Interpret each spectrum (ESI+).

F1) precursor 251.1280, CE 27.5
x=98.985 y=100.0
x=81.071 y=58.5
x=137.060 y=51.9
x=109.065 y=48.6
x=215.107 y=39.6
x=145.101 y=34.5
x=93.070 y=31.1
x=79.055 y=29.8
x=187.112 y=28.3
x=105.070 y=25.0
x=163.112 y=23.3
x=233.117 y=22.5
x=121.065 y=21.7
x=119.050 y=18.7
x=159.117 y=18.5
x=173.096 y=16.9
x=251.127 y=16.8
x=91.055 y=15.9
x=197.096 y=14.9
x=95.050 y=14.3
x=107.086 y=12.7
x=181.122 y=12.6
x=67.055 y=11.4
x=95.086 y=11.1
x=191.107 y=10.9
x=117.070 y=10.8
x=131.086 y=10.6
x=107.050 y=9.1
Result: Composition C14H19O4+; not identified further. Estimated probability 1.00.
Fragment ions: m/z 251.127 precursor; m/z 233.117 C14H17O3+ (loss of H2O); m/z 215.107 C14H15O2+ (loss of 2 H2O); m/z 197.096 C14H13O+ (loss of 3 H2O); m/z 191.107 C12H15O2+ (loss of C2H4O2); m/z 187.112 C13H15O+ (loss of CH2O2 + H2O); m/z 181.122 C11H17O2+ (loss of C3H2O2); m/z 173.096 C12H13O+ (loss of C2H6O3); m/z 163.112 C11H15O+ (loss of C3H4O3); m/z 159.117 C12H15+ (loss of C2H4O4); m/z 145.101 C11H13+; m/z 137.060 C8H9O2+; m/z 131.086 C10H11+; m/z 121.065 C8H9O+; m/z 119.050 C8H7O+; m/z 117.070 C9H9+; m/z 109.065 C7H9O+; m/z 107.086 C8H11+; m/z 107.050 C7H7O+; m/z 105.070 C8H9+; m/z 95.086 C7H11+; m/z 95.050 C6H7O+; m/z 93.070 C7H9+; m/z 91.055 C7H7+; m/z 81.071 C6H9+; m/z 79.055 C6H7+; m/z 67.055 C5H7+

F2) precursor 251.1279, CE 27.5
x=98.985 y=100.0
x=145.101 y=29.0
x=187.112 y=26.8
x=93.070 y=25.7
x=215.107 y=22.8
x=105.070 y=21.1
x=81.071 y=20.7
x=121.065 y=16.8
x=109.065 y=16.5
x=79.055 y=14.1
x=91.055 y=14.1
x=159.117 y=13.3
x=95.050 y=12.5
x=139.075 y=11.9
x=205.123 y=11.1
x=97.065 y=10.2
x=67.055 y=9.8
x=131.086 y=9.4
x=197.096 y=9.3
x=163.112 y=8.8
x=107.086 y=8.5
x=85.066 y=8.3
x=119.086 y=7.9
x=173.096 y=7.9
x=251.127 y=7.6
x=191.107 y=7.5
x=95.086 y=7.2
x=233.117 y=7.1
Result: Composition C14H19O4+; not identified further. Estimated probability 1.00.
Fragment ions: m/z 251.127 precursor; m/z 233.117 C14H17O3+ (loss of H2O); m/z 215.107 C14H15O2+ (loss of 2 H2O); m/z 205.123 C13H17O2+ (loss of CH2O2); m/z 197.096 C14H13O+ (loss of 3 H2O); m/z 191.107 C12H15O2+ (loss of C2H4O2); m/z 187.112 C13H15O+ (loss of CH2O2 + H2O); m/z 173.096 C12H13O+ (loss of C2H6O3); m/z 163.112 C11H15O+ (loss of C3H4O3); m/z 159.117 C12H15+ (loss of C2H4O4); m/z 145.101 C11H13+; m/z 139.075 C8H11O2+; m/z 131.086 C10H11+; m/z 121.065 C8H9O+; m/z 119.086 C9H11+; m/z 109.065 C7H9O+; m/z 107.086 C8H11+; m/z 105.070 C8H9+; m/z 97.065 C6H9O+; m/z 95.086 C7H11+; m/z 95.050 C6H7O+; m/z 93.070 C7H9+; m/z 91.055 C7H7+; m/z 85.066 C5H9O+; m/z 81.071 C6H9+; m/z 79.055 C6H7+; m/z 67.055 C5H7+

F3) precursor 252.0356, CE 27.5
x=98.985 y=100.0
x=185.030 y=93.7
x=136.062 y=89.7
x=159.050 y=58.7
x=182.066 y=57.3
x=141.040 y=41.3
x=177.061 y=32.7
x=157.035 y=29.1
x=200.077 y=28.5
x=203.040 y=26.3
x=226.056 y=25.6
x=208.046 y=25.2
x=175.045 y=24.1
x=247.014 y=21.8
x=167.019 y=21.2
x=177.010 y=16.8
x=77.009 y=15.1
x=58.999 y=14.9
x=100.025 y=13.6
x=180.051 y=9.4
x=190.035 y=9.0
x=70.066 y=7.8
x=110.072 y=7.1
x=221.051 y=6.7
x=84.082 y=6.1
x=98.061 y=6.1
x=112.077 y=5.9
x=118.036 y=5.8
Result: Losses from the precursor: CO2 to 208.046.

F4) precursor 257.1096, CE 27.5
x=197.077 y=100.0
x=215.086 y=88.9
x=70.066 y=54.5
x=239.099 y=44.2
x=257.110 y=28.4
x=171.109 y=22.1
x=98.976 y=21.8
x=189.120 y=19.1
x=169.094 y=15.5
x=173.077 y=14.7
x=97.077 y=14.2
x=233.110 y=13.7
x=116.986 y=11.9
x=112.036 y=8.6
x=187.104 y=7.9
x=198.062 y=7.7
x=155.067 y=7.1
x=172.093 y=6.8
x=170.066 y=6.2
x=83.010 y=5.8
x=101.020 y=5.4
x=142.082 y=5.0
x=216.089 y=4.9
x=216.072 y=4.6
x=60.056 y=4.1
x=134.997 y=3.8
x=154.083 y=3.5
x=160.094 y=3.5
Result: Losses from the precursor: H2O to 239.099, C3H2O3 to 171.109. By mass alone: 97.077 C5H9N2+.

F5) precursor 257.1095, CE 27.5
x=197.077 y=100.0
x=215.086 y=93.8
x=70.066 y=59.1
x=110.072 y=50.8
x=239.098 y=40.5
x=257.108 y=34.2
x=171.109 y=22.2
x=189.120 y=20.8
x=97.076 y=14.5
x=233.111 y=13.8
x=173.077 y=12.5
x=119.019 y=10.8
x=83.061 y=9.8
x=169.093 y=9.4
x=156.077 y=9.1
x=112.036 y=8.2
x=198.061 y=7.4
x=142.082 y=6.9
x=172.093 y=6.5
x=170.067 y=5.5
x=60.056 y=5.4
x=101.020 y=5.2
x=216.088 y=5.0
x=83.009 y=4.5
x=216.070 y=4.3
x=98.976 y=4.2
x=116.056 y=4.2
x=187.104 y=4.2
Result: Losses from the precursor: C3H2O3 to 171.109. By mass alone: 97.076 C5H9N2+, 83.061 C4H7N2+.

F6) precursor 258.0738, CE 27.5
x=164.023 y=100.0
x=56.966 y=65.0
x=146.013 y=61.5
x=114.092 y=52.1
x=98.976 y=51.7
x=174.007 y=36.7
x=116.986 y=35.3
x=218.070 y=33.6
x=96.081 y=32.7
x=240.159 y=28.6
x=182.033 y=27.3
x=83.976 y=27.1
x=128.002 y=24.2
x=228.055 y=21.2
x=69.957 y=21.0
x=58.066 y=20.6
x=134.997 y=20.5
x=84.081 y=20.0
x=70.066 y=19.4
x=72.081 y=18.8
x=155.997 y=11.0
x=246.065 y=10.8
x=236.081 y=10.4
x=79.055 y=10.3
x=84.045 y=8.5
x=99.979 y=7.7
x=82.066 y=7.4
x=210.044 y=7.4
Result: By mass alone: 114.092 C6H12NO+, 96.081 C6H10N+, 84.081 C5H10N+, 84.045 C4H6NO+, 82.066 C5H8N+, 79.055 C6H7+. Commonly read as 84.081 (lysine or pipecolate immonium), though other structures fit.

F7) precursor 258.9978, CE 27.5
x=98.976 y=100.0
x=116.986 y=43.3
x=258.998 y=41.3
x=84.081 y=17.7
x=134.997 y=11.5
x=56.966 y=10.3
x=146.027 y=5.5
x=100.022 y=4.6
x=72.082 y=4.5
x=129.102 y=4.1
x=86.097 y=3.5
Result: Likely inorganic or metal-containing ion. Estimated probability 0.80.

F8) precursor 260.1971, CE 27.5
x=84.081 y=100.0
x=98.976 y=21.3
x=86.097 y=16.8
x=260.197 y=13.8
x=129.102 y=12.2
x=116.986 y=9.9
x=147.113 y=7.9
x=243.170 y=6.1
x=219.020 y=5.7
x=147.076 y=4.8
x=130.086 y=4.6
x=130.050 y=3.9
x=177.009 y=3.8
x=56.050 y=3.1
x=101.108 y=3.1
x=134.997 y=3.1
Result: Tentatively H-Lys-Leu-OH, CC(C)CC(NC(=O)C(N)CCCCN)C(=O)O or a related isomer (C12H25N3O3, [M+H]+). Estimated probability 0.55.
Fragment ions: m/z 260.197 precursor; m/z 243.170 C12H23N2O3+ (loss of NH3); m/z 147.113 C6H15N2O2+; m/z 147.076 C5H11N2O3+; m/z 130.086 C6H12NO2+; m/z 129.102 C6H13N2O+; m/z 86.097 C5H12N+; m/z 84.081 C5H10N+
Candidates for C12H25N3O3 [M+H]+, with the chance of each: 0.55 H-Lys-Leu-OH, CC(C)CC(NC(=O)C(N)CCCCN)C(=O)O; 0.04 Lysyl-Isoleucine, CCC(C)C(NC(=O)C(N)CCCCN)C(=O)O; 0.41 other

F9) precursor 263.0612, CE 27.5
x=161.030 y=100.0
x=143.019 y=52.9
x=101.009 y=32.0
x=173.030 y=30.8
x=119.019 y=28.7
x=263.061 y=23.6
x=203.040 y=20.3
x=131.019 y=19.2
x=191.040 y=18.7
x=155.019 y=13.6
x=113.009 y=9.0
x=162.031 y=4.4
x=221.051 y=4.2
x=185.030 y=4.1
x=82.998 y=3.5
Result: Losses from the precursor: C2H4O2 to 203.040, C5H8O4 to 131.019, C6H10O5 to 101.009.

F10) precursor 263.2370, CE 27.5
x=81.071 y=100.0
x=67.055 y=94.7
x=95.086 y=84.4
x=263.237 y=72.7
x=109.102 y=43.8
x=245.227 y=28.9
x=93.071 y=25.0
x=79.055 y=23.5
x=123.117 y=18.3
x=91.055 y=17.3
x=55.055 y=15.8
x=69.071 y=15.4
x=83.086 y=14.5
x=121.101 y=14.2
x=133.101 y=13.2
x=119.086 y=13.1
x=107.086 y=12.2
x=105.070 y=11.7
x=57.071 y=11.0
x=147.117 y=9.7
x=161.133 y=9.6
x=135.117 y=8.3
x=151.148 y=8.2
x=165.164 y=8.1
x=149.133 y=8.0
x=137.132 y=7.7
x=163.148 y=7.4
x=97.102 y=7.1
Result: Composition C18H31O+; not identified further. Likely class: Fatty Acyls. Estimated probability 1.00.
Fragment ions: m/z 263.237 precursor; m/z 245.227 C18H29+ (loss of H2O); m/z 165.164 C12H21+ (loss of C6H10O); m/z 163.148 C12H19+; m/z 161.133 C12H17+; m/z 151.148 C11H19+; m/z 149.133 C11H17+; m/z 147.117 C11H15+; m/z 137.132 C10H17+; m/z 135.117 C10H15+; m/z 133.101 C10H13+; m/z 123.117 C9H15+; m/z 121.101 C9H13+; m/z 119.086 C9H11+; m/z 109.102 C8H13+; m/z 107.086 C8H11+; m/z 105.070 C8H9+; m/z 97.102 C7H13+; m/z 95.086 C7H11+; m/z 93.071 C7H9+; m/z 91.055 C7H7+; m/z 83.086 C6H11+; m/z 81.071 C6H9+; m/z 79.055 C6H7+; m/z 69.071 C5H9+; m/z 67.055 C5H7+; m/z 57.071 C4H9+; m/z 55.055 C4H7+

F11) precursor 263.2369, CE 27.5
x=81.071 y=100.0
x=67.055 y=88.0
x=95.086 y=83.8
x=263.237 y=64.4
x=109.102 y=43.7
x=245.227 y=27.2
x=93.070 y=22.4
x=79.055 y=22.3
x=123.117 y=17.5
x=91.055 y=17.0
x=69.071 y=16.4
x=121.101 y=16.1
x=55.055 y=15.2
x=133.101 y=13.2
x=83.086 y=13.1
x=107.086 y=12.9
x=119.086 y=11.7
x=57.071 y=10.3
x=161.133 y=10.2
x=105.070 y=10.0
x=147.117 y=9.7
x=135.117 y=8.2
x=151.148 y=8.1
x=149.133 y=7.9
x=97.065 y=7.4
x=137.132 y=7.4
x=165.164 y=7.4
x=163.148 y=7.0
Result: Composition C18H31O+; not identified further. Likely class: Fatty Acyls. Estimated probability 1.00.
Fragment ions: m/z 263.237 precursor; m/z 245.227 C18H29+ (loss of H2O); m/z 165.164 C12H21+ (loss of C6H10O); m/z 163.148 C12H19+; m/z 161.133 C12H17+; m/z 151.148 C11H19+; m/z 149.133 C11H17+; m/z 147.117 C11H15+; m/z 137.132 C10H17+; m/z 135.117 C10H15+; m/z 133.101 C10H13+; m/z 123.117 C9H15+; m/z 121.101 C9H13+; m/z 119.086 C9H11+; m/z 109.102 C8H13+; m/z 107.086 C8H11+; m/z 105.070 C8H9+; m/z 97.065 C6H9O+; m/z 95.086 C7H11+; m/z 93.070 C7H9+; m/z 91.055 C7H7+; m/z 83.086 C6H11+; m/z 81.071 C6H9+; m/z 79.055 C6H7+; m/z 69.071 C5H9+; m/z 67.055 C5H7+; m/z 57.071 C4H9+; m/z 55.055 C4H7+

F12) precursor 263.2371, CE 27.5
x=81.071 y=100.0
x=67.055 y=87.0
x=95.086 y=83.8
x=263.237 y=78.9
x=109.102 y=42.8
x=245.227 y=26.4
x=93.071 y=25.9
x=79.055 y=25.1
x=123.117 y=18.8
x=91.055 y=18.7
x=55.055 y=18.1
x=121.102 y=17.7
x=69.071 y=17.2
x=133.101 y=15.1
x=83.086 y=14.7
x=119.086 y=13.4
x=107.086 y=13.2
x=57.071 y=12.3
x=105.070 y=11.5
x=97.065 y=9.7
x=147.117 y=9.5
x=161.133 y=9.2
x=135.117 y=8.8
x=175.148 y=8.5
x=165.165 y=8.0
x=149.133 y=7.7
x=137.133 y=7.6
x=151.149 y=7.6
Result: Composition C18H31O+; not identified further. Likely class: Fatty Acyls. Estimated probability 1.00.
Fragment ions: m/z 263.237 precursor; m/z 245.227 C18H29+ (loss of H2O); m/z 175.148 C13H19+ (loss of C5H12O); m/z 165.165 C12H21+ (loss of C6H10O); m/z 161.133 C12H17+; m/z 151.149 C11H19+; m/z 149.133 C11H17+; m/z 147.117 C11H15+; m/z 137.133 C10H17+; m/z 135.117 C10H15+; m/z 133.101 C10H13+; m/z 123.117 C9H15+; m/z 121.102 C9H13+; m/z 119.086 C9H11+; m/z 109.102 C8H13+; m/z 107.086 C8H11+; m/z 105.070 C8H9+; m/z 97.065 C6H9O+; m/z 95.086 C7H11+; m/z 93.071 C7H9+; m/z 91.055 C7H7+; m/z 83.086 C6H11+; m/z 81.071 C6H9+; m/z 79.055 C6H7+; m/z 69.071 C5H9+; m/z 67.055 C5H7+; m/z 57.071 C4H9+; m/z 55.055 C4H7+

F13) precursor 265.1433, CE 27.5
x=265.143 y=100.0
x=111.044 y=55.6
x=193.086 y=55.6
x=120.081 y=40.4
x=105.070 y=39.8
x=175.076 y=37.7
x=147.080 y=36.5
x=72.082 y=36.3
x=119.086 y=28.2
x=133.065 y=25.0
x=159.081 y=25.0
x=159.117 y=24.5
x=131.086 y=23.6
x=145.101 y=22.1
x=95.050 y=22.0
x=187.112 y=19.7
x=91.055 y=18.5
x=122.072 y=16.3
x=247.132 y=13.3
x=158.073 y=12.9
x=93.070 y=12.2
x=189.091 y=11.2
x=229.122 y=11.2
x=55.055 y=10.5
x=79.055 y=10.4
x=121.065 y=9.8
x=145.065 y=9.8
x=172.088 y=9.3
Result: Losses from the precursor: H2O to 247.132, 2 H2O to 229.122, C6H10O4 to 119.086. By mass alone: 159.117 C12H15+, 147.080 C10H11O+, 145.101 C11H13+, 131.086 C10H11+, 122.072 C6H8N3+, 121.065 C8H9O+, 120.081 C8H10N+, 119.086 C9H11+, 111.044 C6H7O2+, 105.070 C8H9+, 95.050 C6H7O+, 93.070 C7H9+, 91.055 C7H7+, 79.055 C6H7+. Commonly read as 120.081 (phenylalanine immonium), 91.055 (benzyl or tropylium), though other structures fit.

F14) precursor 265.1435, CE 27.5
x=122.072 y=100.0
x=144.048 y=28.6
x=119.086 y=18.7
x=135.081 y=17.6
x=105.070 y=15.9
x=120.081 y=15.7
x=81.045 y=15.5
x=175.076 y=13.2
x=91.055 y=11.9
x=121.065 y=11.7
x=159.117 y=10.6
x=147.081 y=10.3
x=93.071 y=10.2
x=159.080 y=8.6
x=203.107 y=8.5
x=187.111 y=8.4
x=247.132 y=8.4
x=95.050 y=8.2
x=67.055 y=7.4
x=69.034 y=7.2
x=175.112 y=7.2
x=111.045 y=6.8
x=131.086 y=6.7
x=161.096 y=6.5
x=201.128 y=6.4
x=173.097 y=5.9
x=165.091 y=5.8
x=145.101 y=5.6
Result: Losses from the precursor: C6H10O4 to 119.086. By mass alone: 165.091 C10H13O2+, 159.117 C12H15+, 159.080 C11H11O+, 145.101 C11H13+, 135.081 C9H11O+, 131.086 C10H11+, 122.072 C6H8N3+, 121.065 C8H9O+, 120.081 C8H10N+, 119.086 C9H11+, 111.045 C6H7O2+, 105.070 C8H9+, 95.050 C6H7O+, 93.071 C7H9+, 91.055 C7H7+, 81.045 C4H5N2+. Commonly read as 120.081 (phenylalanine immonium), though other structures fit.

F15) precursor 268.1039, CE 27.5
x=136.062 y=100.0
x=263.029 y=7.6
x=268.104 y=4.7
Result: Likely formula C10H13N5O4 ([M+H]+, ion C10H14N5O4+). Estimated probability 0.88.
Fragment ions: m/z 268.104 precursor; m/z 136.062 C5H6N5+
Candidates for C10H13N5O4 [M+H]+, with the chance of each: 0.38 Adenosine, Nc1ncnc2c1ncn2C1OC(CO)C(O)C1O; 0.05 2-(hydroxymethyl)-5-(2-imino-1H-purin-9-yl)oxolane-3,4-diol, N=c1nc2c(c[nH]1)ncn2C1OC(CO)C(O)C1O; 0.03 2-(6-aminopurin-9-yl)-5-methoxyoxolane-3,4-diol, COC1OC(n2cnc3c(N)ncnc32)C(O)C1O; 0.54 other
